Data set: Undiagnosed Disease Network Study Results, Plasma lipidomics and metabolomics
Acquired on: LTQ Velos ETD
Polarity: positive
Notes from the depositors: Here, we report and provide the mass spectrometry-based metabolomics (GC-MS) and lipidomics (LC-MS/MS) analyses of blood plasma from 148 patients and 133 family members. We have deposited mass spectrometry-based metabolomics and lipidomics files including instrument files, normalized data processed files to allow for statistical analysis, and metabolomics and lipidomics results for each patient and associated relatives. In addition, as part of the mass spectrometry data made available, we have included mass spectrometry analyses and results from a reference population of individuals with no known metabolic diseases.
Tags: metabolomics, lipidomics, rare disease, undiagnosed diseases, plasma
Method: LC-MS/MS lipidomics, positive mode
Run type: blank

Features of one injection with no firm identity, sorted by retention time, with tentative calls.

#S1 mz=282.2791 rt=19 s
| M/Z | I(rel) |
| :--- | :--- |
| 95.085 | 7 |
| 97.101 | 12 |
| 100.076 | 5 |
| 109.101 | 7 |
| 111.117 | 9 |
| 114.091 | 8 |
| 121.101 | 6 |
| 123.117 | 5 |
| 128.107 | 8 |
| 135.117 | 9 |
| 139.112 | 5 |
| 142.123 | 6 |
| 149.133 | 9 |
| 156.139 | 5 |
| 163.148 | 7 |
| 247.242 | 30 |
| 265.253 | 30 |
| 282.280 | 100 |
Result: Tentatively the lipid FA 18:1 amide (C18H35NO, [M+H]+).
Fragment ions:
95.085: C7H11+
97.101: C7H13+
100.076: C5H10NO+
109.101: C8H13+
111.117: C8H15+
114.091: C6H12NO+
121.101: C9H13+
123.117: C9H15+
128.107: C7H14NO+
135.117: C10H15+
139.112: C9H15O+
142.123: C8H16NO+
149.133: C11H17+
156.139: C9H18NO+
247.242: C18H31+
265.253: C18H33O+
282.280: C18H36NO+ (precursor)

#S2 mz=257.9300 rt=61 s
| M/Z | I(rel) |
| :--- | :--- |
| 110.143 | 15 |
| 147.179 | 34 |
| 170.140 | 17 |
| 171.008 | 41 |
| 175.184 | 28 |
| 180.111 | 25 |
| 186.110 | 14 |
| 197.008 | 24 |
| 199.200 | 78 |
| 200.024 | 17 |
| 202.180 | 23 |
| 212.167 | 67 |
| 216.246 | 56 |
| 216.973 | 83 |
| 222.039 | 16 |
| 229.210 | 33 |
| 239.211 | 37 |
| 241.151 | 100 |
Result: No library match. No confident formula.

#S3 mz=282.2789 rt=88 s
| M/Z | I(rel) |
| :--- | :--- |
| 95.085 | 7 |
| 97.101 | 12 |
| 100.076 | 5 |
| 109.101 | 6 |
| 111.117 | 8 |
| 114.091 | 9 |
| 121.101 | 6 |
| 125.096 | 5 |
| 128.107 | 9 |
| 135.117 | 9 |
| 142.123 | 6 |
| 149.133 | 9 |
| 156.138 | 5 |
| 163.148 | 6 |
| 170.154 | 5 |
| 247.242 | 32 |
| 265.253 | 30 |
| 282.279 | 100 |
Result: Tentatively the lipid FA 18:1 amide (C18H35NO, [M+H]+).
Fragment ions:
95.085: C7H11+
97.101: C7H13+
100.076: C5H10NO+
109.101: C8H13+
111.117: C8H15+
114.091: C6H12NO+
121.101: C9H13+
125.096: C8H13O+
128.107: C7H14NO+
135.117: C10H15+
142.123: C8H16NO+
149.133: C11H17+
156.138: C9H18NO+
170.154: C10H20NO+
247.242: C18H31+
265.253: C18H33O+
282.279: C18H36NO+ (precursor)

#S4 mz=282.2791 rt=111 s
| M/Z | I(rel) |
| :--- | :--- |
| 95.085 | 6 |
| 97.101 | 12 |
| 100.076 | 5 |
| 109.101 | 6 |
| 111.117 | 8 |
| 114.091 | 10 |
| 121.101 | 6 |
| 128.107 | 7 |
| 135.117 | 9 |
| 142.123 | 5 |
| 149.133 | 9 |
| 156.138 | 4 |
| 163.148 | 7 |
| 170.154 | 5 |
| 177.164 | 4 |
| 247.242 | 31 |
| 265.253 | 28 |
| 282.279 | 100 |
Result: Tentatively the lipid FA 18:1 amide (C18H35NO, [M+H]+).
Fragment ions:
95.085: C7H11+
97.101: C7H13+
100.076: C5H10NO+
109.101: C8H13+
111.117: C8H15+
114.091: C6H12NO+
121.101: C9H13+
128.107: C7H14NO+
135.117: C10H15+
142.123: C8H16NO+
149.133: C11H17+
156.138: C9H18NO+
170.154: C10H20NO+
247.242: C18H31+
265.253: C18H33O+
282.279: C18H36NO+ (precursor)

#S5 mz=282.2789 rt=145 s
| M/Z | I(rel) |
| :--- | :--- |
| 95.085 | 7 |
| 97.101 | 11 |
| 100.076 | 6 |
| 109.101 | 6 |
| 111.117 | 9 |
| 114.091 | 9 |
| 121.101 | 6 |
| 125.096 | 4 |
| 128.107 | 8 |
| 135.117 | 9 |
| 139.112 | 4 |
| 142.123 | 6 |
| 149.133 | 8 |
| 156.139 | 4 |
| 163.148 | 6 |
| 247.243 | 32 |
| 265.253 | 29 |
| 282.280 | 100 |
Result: Tentatively the lipid FA 18:1 amide (C18H35NO, [M+H]+).
Fragment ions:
95.085: C7H11+
97.101: C7H13+
100.076: C5H10NO+
109.101: C8H13+
111.117: C8H15+
114.091: C6H12NO+
121.101: C9H13+
125.096: C8H13O+
128.107: C7H14NO+
135.117: C10H15+
139.112: C9H15O+
142.123: C8H16NO+
149.133: C11H17+
156.139: C9H18NO+
247.243: C18H31+
265.253: C18H33O+
282.280: C18H36NO+ (precursor)

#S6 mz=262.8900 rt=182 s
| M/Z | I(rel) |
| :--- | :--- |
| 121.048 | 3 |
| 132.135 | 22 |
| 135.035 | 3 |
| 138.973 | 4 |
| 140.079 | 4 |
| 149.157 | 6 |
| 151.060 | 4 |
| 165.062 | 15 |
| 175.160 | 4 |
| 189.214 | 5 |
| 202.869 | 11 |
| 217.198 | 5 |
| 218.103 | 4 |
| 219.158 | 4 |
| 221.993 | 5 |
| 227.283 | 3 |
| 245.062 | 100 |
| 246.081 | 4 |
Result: Reads as inorganic or metal-containing ion. A better scan would help confirm this.

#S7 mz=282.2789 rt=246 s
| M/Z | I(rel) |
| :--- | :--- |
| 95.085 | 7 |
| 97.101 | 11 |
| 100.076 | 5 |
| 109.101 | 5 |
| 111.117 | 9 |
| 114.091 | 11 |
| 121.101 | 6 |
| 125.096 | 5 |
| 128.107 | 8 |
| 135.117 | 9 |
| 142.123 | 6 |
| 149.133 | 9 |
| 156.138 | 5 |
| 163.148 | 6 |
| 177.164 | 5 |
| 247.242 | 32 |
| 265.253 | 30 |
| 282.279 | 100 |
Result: Tentatively the lipid FA 18:1 amide (C18H35NO, [M+H]+).
Fragment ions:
95.085: C7H11+
97.101: C7H13+
100.076: C5H10NO+
109.101: C8H13+
111.117: C8H15+
114.091: C6H12NO+
121.101: C9H13+
125.096: C8H13O+
128.107: C7H14NO+
135.117: C10H15+
142.123: C8H16NO+
149.133: C11H17+
156.138: C9H18NO+
247.242: C18H31+
265.253: C18H33O+
282.279: C18H36NO+ (precursor)

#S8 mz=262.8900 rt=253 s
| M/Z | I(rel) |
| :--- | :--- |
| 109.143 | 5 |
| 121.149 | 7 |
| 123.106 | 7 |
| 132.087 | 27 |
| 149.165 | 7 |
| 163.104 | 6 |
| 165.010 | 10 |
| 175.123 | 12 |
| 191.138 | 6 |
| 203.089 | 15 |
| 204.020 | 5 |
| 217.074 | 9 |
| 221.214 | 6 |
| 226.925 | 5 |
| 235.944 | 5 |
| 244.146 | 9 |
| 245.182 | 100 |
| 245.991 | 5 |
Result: Reads as inorganic or metal-containing ion. A better scan would help confirm this.

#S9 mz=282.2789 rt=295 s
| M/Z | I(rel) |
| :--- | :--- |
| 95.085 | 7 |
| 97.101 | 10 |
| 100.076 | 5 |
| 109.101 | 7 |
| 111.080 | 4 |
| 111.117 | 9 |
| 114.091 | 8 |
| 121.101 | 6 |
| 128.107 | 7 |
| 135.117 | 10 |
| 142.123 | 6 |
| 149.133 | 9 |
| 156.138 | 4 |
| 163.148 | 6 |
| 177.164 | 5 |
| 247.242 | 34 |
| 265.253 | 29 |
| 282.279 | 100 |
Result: Tentatively the lipid FA 18:1 amide (C18H35NO, [M+H]+).
Fragment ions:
95.085: C7H11+
97.101: C7H13+
100.076: C5H10NO+
109.101: C8H13+
111.080: C7H11O+
111.117: C8H15+
114.091: C6H12NO+
121.101: C9H13+
128.107: C7H14NO+
135.117: C10H15+
142.123: C8H16NO+
149.133: C11H17+
156.138: C9H18NO+
247.242: C18H31+
265.253: C18H33O+
282.279: C18H36NO+ (precursor)

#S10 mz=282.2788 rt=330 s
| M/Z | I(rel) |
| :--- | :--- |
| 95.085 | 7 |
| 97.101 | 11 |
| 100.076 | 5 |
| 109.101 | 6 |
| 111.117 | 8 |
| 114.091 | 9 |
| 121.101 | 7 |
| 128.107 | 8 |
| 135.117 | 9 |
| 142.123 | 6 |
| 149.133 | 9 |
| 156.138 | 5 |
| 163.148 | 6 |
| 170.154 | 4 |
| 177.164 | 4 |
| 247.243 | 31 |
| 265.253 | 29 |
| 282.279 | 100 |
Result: Tentatively the lipid FA 18:1 amide (C18H35NO, [M+H]+).
Fragment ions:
95.085: C7H11+
97.101: C7H13+
100.076: C5H10NO+
109.101: C8H13+
111.117: C8H15+
114.091: C6H12NO+
121.101: C9H13+
128.107: C7H14NO+
135.117: C10H15+
142.123: C8H16NO+
149.133: C11H17+
156.138: C9H18NO+
170.154: C10H20NO+
247.243: C18H31+
265.253: C18H33O+
282.279: C18H36NO+ (precursor)

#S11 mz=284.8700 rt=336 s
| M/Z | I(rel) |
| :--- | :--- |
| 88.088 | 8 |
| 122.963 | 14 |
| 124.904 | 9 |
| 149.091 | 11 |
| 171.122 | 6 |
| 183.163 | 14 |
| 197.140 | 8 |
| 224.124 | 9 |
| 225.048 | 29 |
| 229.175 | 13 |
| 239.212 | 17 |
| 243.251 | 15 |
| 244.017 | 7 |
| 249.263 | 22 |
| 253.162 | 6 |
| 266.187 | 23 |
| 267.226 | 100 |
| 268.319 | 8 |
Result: Reads as inorganic or metal-containing ion. A better scan would help confirm this.

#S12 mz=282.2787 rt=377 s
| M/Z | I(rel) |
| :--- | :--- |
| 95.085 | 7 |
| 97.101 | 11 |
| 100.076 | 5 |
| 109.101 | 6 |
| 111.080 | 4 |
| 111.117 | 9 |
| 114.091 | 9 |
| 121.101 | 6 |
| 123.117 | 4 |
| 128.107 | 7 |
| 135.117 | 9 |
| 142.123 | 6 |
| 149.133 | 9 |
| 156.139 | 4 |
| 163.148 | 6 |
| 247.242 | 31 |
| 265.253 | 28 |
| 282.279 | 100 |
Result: Tentatively the lipid FA 18:1 amide (C18H35NO, [M+H]+).
Fragment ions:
95.085: C7H11+
97.101: C7H13+
100.076: C5H10NO+
109.101: C8H13+
111.080: C7H11O+
111.117: C8H15+
114.091: C6H12NO+
121.101: C9H13+
123.117: C9H15+
128.107: C7H14NO+
135.117: C10H15+
142.123: C8H16NO+
149.133: C11H17+
156.139: C9H18NO+
247.242: C18H31+
265.253: C18H33O+
282.279: C18H36NO+ (precursor)

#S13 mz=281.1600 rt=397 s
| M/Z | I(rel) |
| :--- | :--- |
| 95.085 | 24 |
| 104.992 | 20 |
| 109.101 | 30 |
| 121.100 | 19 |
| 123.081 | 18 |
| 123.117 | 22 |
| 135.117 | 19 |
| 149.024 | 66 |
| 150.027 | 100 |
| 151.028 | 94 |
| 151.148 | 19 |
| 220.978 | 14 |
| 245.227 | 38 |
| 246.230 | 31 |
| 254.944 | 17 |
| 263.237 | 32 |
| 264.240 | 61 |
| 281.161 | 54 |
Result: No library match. No confident formula.

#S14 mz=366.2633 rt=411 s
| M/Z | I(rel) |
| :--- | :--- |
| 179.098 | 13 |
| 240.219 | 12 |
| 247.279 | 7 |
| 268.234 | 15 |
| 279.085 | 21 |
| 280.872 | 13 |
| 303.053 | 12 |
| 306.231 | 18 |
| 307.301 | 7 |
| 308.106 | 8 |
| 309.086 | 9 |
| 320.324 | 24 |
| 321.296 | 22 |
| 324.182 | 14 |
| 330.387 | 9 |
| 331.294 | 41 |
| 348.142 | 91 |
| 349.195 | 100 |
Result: Ion formula probably C21H36NO4+. A better scan would help confirm this. Some main peaks are unassigned, so the spectrum may be mixed.

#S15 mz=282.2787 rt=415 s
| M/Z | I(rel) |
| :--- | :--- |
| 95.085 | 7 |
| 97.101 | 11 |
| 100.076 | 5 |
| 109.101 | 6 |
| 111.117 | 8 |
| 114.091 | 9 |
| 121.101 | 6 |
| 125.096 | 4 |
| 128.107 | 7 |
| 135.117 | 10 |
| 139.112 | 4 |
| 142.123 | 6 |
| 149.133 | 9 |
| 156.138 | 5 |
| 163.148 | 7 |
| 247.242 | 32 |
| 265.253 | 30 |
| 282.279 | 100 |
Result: Tentatively the lipid FA 18:1 amide (C18H35NO, [M+H]+).
Fragment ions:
95.085: C7H11+
97.101: C7H13+
100.076: C5H10NO+
109.101: C8H13+
111.117: C8H15+
114.091: C6H12NO+
121.101: C9H13+
125.096: C8H13O+
128.107: C7H14NO+
135.117: C10H15+
139.112: C9H15O+
142.123: C8H16NO+
149.133: C11H17+
156.138: C9H18NO+
247.242: C18H31+
265.253: C18H33O+
282.279: C18H36NO+ (precursor)

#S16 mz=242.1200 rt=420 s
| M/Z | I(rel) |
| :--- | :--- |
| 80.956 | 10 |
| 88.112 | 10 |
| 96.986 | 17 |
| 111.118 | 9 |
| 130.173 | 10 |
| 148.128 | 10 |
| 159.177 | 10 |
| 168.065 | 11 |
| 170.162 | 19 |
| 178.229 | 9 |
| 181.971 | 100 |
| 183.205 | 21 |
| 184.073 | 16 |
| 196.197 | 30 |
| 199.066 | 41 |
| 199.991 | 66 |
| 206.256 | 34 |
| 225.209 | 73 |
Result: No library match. No confident formula. Fragments with one fitting formula: 88.112 C5H14N+.

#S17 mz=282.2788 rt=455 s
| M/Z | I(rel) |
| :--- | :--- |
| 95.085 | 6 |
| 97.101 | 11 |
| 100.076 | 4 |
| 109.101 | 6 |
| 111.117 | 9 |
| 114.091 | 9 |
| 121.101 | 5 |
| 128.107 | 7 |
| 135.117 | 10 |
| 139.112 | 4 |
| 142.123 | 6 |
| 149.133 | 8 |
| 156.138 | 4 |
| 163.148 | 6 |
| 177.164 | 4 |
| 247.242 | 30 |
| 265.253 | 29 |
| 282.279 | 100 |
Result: Tentatively the lipid FA 18:1 amide (C18H35NO, [M+H]+).
Fragment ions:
95.085: C7H11+
97.101: C7H13+
100.076: C5H10NO+
109.101: C8H13+
111.117: C8H15+
114.091: C6H12NO+
121.101: C9H13+
128.107: C7H14NO+
135.117: C10H15+
139.112: C9H15O+
142.123: C8H16NO+
149.133: C11H17+
156.138: C9H18NO+
247.242: C18H31+
265.253: C18H33O+
282.279: C18H36NO+ (precursor)

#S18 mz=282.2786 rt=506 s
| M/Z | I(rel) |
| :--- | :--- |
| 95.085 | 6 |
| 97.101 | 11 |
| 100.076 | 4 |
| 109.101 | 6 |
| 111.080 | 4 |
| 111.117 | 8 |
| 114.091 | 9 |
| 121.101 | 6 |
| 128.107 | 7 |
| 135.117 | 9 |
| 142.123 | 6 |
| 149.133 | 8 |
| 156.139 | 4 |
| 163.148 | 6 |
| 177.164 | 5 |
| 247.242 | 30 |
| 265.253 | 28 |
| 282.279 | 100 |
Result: Tentatively the lipid FA 18:1 amide (C18H35NO, [M+H]+).
Fragment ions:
95.085: C7H11+
97.101: C7H13+
100.076: C5H10NO+
109.101: C8H13+
111.080: C7H11O+
111.117: C8H15+
114.091: C6H12NO+
121.101: C9H13+
128.107: C7H14NO+
135.117: C10H15+
142.123: C8H16NO+
149.133: C11H17+
156.139: C9H18NO+
247.242: C18H31+
265.253: C18H33O+
282.279: C18H36NO+ (precursor)

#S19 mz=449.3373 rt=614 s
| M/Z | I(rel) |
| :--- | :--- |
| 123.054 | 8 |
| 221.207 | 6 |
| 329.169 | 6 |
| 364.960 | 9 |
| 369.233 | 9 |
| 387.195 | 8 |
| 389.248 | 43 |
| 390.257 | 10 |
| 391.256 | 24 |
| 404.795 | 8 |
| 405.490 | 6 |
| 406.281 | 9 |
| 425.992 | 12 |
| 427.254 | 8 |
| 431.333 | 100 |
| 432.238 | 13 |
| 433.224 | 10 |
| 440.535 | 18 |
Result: Ion formula probably C26H45N2O4+. A better scan would help confirm this.

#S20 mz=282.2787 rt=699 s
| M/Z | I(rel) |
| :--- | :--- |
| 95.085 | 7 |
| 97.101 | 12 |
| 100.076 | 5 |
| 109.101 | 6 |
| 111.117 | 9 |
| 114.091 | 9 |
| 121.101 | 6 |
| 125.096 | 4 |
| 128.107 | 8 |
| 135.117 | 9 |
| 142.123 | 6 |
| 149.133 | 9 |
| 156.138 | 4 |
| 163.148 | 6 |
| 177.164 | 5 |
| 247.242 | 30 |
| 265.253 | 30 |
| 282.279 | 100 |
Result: Tentatively the lipid FA 18:1 amide (C18H35NO, [M+H]+).
Fragment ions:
95.085: C7H11+
97.101: C7H13+
100.076: C5H10NO+
109.101: C8H13+
111.117: C8H15+
114.091: C6H12NO+
121.101: C9H13+
125.096: C8H13O+
128.107: C7H14NO+
135.117: C10H15+
142.123: C8H16NO+
149.133: C11H17+
156.138: C9H18NO+
247.242: C18H31+
265.253: C18H33O+
282.279: C18H36NO+ (precursor)

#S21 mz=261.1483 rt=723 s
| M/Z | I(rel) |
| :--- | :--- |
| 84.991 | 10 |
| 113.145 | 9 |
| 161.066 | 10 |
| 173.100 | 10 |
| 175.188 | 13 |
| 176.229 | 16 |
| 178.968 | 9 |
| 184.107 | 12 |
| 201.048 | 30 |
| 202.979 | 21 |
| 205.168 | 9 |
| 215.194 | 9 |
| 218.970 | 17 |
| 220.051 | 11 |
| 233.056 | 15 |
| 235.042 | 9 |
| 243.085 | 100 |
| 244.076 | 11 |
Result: Composition C16H21O3+; not identified further. A better scan would help confirm this. Some main peaks are unassigned, so the spectrum may be mixed.

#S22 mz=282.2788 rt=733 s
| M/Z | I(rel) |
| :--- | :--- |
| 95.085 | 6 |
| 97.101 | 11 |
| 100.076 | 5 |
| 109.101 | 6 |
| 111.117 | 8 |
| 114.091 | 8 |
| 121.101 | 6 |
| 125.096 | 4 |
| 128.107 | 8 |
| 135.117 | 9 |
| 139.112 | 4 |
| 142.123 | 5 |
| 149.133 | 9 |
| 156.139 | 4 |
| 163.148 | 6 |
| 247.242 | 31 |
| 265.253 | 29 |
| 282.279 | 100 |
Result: Tentatively the lipid FA 18:1 amide (C18H35NO, [M+H]+).
Fragment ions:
95.085: C7H11+
97.101: C7H13+
100.076: C5H10NO+
109.101: C8H13+
111.117: C8H15+
114.091: C6H12NO+
121.101: C9H13+
125.096: C8H13O+
128.107: C7H14NO+
135.117: C10H15+
139.112: C9H15O+
142.123: C8H16NO+
149.133: C11H17+
156.139: C9H18NO+
247.242: C18H31+
265.253: C18H33O+
282.279: C18H36NO+ (precursor)

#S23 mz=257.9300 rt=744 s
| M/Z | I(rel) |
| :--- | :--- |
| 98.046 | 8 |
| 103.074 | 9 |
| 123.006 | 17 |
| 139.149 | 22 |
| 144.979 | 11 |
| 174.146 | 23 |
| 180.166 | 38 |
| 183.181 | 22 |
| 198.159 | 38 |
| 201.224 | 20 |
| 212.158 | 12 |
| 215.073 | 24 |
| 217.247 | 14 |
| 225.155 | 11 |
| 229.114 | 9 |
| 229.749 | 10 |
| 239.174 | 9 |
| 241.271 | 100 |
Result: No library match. No confident formula.

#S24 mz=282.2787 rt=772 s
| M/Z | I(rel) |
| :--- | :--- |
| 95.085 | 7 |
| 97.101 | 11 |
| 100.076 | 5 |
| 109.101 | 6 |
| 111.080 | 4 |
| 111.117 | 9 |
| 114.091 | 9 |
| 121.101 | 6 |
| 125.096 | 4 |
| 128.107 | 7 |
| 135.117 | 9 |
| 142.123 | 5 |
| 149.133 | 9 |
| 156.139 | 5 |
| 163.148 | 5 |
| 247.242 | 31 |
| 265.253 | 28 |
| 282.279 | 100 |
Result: Tentatively the lipid FA 18:1 amide (C18H35NO, [M+H]+).
Fragment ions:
95.085: C7H11+
97.101: C7H13+
100.076: C5H10NO+
109.101: C8H13+
111.080: C7H11O+
111.117: C8H15+
114.091: C6H12NO+
121.101: C9H13+
125.096: C8H13O+
128.107: C7H14NO+
135.117: C10H15+
142.123: C8H16NO+
149.133: C11H17+
156.139: C9H18NO+
247.242: C18H31+
265.253: C18H33O+
282.279: C18H36NO+ (precursor)

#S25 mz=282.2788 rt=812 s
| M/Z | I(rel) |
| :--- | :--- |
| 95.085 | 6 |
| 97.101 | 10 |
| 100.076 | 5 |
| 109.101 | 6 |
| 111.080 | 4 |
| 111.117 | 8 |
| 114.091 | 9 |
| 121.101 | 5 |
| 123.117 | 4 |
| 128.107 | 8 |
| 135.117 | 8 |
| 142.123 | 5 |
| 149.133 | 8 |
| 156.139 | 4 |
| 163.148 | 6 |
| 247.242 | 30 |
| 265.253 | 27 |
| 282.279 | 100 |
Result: Tentatively the lipid FA 18:1 amide (C18H35NO, [M+H]+).
Fragment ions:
95.085: C7H11+
97.101: C7H13+
100.076: C5H10NO+
109.101: C8H13+
111.080: C7H11O+
111.117: C8H15+
114.091: C6H12NO+
121.101: C9H13+
123.117: C9H15+
128.107: C7H14NO+
135.117: C10H15+
142.123: C8H16NO+
149.133: C11H17+
156.139: C9H18NO+
247.242: C18H31+
265.253: C18H33O+
282.279: C18H36NO+ (precursor)
